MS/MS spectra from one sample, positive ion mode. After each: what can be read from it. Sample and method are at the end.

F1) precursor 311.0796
92.0498 / 14.7 (C6H6N+ (piece *c1ccc(N)cc1))
108.0442 / 53.2 (C6H6NO+)
154.0606 / 17.3 (C6H8N3O2+ (piece *Nc1cc(OC)nc(OC)n1))
155.0692 / 10.2
156.0117 / 33.3 (C6H6NO2S+ (piece *S(=O)(=O)c1ccc(N)cc1))
156.0763 / 100.0 (C6H10N3O2+ (piece *Nc1cc(OC)nc(OC)n1))
173.0592 / 14.1
218.0229 / 12.4 (C6H8N3O4S+ (piece *S(=O)(=O)Nc1cc(OC)nc(OC)n1))
245.1031 / 19.2 (C12H13N4O2+ loss of H2O2S)
311.0802 / 20.0 (C12H15N4O4S+ precursor)
Assignment: [M+H]+ of C12H14N4O4S, probably Sulfadimethoxine, COc1cc(NS(=O)(=O)c2ccc(N)cc2)nc(OC)n1. RT 255 s.
Ranked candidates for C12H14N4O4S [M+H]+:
  Sulfadimethoxine, COc1cc(NS(=O)(=O)c2ccc(N)cc2)nc(OC)n1, p=0.77
  sulphamoprine, COc1cc(OC)nc(NS(=O)(=O)c2ccc(N)cc2)n1, p=0.09
  Sulfadoxine, COc1ncnc(NS(=O)(=O)c2ccc(N)cc2)c1OC, p=0.05
  other, p=0.09

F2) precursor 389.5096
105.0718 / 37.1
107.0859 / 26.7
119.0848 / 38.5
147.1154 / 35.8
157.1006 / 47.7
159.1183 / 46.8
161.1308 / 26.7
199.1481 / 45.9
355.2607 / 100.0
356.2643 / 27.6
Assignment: Small ions: 107.0859 C8H11+. RT 261 s.

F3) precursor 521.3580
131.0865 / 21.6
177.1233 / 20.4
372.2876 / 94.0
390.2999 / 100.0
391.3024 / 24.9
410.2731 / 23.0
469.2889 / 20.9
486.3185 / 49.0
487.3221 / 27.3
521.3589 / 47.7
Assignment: Losses from the precursor: H2O + NH3 to 486.3185. Small ions: 131.0865 C10H11+. RT 275 s.

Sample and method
Listed for the study as a whole: Homo sapiens, Rattus norvegicus
Mass spectrometer: maXis
Preparation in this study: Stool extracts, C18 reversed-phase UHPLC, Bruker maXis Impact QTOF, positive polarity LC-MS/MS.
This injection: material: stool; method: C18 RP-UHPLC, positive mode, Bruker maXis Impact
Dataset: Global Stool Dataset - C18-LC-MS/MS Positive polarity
